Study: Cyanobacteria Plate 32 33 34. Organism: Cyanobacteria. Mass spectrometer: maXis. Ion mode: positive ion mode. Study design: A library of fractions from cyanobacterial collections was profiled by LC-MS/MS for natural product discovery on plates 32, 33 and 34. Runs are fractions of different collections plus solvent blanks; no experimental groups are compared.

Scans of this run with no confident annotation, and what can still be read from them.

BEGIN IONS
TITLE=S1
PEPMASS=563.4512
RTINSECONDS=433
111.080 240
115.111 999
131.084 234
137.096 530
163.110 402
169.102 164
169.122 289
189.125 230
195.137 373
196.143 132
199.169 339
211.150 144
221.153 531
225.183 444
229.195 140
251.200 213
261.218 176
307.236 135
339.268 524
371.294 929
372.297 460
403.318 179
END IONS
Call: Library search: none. No formula scored well. Low-mass fragments fit 169.102 C13H13+.

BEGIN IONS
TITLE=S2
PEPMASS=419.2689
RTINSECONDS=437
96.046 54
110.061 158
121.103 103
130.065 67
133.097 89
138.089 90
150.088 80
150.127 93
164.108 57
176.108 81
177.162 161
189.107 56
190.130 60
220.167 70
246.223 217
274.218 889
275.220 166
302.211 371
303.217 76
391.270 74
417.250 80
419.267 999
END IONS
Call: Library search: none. No formula scored well. Low-mass fragments fit 150.127 C10H16N+, 130.065 C9H8N+, 110.061 C6H8NO+.

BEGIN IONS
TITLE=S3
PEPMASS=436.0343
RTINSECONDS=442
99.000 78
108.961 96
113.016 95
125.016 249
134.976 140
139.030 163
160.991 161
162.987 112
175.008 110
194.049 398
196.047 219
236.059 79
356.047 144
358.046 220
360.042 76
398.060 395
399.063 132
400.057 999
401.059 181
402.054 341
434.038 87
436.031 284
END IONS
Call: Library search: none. No formula scored well. Neutral losses: HCl to 400.057.

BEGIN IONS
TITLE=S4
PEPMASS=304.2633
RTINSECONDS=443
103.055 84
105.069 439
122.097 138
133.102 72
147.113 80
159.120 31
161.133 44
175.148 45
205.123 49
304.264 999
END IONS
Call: Likely Phenylethylamide 303.3, CCCCCCCCCCCC(=O)NCCc1ccccc1 or a close isomer (C20H33NO, [M+H]+). Class: Fatty Acyls. Estimated probability 0.74.
Assigned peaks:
  103.055 = C8H7+
  105.069 = C8H9+ (loss of C12H25NO)
  122.097 = C8H12N+ (loss of C12H22O)
  133.102 = C10H13+ (loss of C10H21NO)
  161.133 = C12H17+ (loss of C8H17NO)
  175.148 = C13H19+ (loss of C7H15NO)
  304.264 = C20H34NO+ precursor
Chance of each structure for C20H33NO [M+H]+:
  Phenylethylamide 303.3, CCCCCCCCCCCC(=O)NCCc1ccccc1: 74%
  other: 26%

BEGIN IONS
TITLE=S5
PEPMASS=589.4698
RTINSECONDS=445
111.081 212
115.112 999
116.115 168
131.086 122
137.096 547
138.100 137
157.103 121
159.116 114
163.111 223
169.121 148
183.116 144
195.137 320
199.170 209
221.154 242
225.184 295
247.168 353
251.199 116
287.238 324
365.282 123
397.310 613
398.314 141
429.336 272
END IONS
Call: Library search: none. No formula scored well. Low-mass fragments fit 159.116 C12H15+, 131.086 C10H11+.

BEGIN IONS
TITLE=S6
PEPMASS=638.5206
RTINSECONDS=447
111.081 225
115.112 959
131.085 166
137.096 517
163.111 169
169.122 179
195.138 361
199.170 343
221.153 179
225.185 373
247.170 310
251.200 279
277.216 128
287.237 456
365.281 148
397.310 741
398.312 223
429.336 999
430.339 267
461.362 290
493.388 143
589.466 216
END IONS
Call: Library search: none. No formula scored well. Low-mass fragments fit 131.085 C10H11+, 111.081 C7H11O+.

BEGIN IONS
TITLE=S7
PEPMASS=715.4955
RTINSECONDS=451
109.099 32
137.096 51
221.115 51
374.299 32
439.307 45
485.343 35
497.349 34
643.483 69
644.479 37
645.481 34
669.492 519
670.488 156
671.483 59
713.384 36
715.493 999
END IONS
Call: Ion formula probably C44H68NaO6+. This scan alone may not settle the call.

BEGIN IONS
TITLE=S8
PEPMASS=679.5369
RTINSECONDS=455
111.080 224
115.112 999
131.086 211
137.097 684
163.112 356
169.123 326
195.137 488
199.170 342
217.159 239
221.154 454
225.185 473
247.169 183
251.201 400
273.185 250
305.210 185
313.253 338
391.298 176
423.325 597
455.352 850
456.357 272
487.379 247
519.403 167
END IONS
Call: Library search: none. No formula scored well. Low-mass fragments fit 169.123 C10H17O2+, 137.097 C9H13O+, 131.086 C10H11+, 115.112 C7H15O+.

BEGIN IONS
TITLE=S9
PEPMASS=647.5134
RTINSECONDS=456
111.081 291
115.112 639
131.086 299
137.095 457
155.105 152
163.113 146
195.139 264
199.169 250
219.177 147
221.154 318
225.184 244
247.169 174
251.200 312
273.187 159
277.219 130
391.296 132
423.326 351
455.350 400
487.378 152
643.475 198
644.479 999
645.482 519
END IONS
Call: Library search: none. No formula scored well. Low-mass fragments fit 131.086 C10H11+, 111.081 C7H11O+.

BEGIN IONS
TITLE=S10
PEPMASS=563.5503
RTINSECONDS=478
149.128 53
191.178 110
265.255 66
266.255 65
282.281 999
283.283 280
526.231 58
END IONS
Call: Ion formula C36H71N2O2+; adduct and structure open. This scan alone may not settle the call. Estimated probability 0.97.
Assigned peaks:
  149.128 = C6H17N2O2+
  282.281 = C18H36NO+

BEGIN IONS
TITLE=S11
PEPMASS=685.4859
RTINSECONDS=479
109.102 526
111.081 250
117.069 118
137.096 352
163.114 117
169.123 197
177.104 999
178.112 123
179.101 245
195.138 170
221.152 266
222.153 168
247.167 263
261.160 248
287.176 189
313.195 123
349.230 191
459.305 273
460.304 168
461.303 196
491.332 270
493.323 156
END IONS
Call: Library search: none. No formula scored well. Low-mass fragments fit 111.081 C7H11O+, 109.102 C8H13+.

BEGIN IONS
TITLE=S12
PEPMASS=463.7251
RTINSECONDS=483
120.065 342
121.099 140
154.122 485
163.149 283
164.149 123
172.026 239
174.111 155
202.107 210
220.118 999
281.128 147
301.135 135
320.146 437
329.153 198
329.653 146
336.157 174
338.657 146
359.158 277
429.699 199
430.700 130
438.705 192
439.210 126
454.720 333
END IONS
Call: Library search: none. No formula scored well. Low-mass fragments fit 163.149 C12H19+, 120.065 C4H10NO3+.

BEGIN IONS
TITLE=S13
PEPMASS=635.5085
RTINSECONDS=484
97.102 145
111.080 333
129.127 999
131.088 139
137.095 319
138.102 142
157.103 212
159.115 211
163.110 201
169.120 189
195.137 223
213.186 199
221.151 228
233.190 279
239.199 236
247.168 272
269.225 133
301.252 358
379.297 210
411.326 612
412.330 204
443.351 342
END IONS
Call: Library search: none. No formula scored well. Low-mass fragments fit 97.102 C7H13+.

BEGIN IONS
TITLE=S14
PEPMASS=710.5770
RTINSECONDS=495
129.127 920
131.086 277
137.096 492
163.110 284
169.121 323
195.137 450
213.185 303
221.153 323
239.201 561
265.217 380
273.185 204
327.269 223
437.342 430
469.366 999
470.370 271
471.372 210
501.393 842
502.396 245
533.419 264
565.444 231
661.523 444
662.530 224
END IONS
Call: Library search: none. No formula scored well. Low-mass fragments fit 131.086 C10H11+.

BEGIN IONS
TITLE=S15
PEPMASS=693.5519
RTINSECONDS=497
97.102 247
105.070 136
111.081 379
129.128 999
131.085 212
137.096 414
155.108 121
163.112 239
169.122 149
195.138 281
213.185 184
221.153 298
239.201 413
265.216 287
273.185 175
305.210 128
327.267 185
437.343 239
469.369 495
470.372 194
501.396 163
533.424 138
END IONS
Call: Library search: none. No formula scored well. Low-mass fragments fit 131.085 C10H11+, 111.081 C7H11O+, 105.070 C8H9+, 97.102 C7H13+.

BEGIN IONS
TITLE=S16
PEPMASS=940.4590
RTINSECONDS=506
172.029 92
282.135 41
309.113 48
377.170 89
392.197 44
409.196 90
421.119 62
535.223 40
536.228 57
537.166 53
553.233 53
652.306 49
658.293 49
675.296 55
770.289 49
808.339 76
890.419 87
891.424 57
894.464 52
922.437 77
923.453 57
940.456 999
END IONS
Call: Likely Hoiamide B, CCCC(C)C(O)C(C)C1OC(=O)C(C(C)O)NC(=O)C(C(C)CC)OC(=O)C(C)C(O)C(C(C)CC)NC(=O)C2(C)CSC(=N2)C2(C)CSC(=N2)c2csc(n2)CC(OC)C1C (C45H73N5O10S3, [M+H]+). Estimated probability 0.87.
Assigned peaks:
  770.289 = C34H52N5O9S3+ (loss of C11H22O)
  808.339 = C38H58N5O8S3+ (loss of C7H16O2)
  890.419 = C44H68N5O8S3+ (loss of CH6O2)
  923.453 = C45H73N5O9S3+•
  940.456 = C45H74N5O10S3+ precursor
Chance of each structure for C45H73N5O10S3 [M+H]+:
  Hoiamide B, CCCC(C)C(O)C(C)C1OC(=O)C(C(C)O)NC(=O)C(C(C)CC)OC(=O)C(C)C(O)C(C(C)CC)NC(=O)C2(C)CSC(=N2)C2(C)CSC(=N2)c2csc(n2)CC(OC)C1C: 87%
  other: 13%

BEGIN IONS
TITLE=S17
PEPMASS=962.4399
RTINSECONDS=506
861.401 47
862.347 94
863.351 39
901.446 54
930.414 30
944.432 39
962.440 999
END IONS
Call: Likely Hoiamide B, CCCC(C)C(O)C(C)C1OC(=O)C(C(C)O)NC(=O)C(C(C)CC)OC(=O)C(C)C(O)C(C(C)CC)NC(=O)C2(C)CSC(=N2)C2(C)CSC(=N2)c2csc(n2)CC(OC)C1C (C45H73N5O10S3, [M+Na]+). Another ion of the same compound would help confirm this. Estimated probability 0.81.
Assigned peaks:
  862.347 = C39H61N5NaO9S3+ (loss of C6H12O)
  930.414 = C44H69N5NaO9S3+ (loss of CH4O)
  944.432 = C45H71N5NaO9S3+ (loss of H2O)
  962.440 = C45H73N5NaO10S3+ precursor

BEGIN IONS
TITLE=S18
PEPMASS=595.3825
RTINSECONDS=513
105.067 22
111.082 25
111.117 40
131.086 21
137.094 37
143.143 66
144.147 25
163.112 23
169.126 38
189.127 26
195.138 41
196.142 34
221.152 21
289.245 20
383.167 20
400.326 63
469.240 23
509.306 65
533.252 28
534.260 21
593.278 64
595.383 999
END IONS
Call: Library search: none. No formula scored well. Low-mass fragments fit 163.112 C11H15O+, 131.086 C10H11+, 111.117 C8H15+.

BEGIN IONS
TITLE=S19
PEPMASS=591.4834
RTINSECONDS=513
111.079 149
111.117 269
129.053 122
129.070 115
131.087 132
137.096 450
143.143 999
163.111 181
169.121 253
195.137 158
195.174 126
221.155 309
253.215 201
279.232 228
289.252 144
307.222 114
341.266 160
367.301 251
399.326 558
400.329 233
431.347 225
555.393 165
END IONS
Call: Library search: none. No formula scored well. Low-mass fragments fit 129.070 C10H9+, 111.117 C8H15+.

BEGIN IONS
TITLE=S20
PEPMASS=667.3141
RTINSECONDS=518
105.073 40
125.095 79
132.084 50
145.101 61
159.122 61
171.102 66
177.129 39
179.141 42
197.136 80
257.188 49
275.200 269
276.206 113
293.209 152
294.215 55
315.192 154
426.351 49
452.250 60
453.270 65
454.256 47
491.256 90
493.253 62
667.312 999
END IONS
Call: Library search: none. No formula scored well. Low-mass fragments fit 145.101 C11H13+.

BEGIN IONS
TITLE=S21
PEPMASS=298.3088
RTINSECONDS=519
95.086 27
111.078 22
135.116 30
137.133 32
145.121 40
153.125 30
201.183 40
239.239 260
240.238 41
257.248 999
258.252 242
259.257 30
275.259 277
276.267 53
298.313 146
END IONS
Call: Ion formula probably C19H40NO+. Some main peaks are unassigned, so the spectrum may be mixed.

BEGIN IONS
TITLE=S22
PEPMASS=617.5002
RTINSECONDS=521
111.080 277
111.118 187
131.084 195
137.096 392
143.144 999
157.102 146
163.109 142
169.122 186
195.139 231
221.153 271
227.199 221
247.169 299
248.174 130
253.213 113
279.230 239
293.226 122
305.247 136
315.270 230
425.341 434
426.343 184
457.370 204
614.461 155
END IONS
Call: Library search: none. No formula scored well. Low-mass fragments fit 157.102 C12H13+, 143.144 C9H19O+, 111.118 C8H15+.
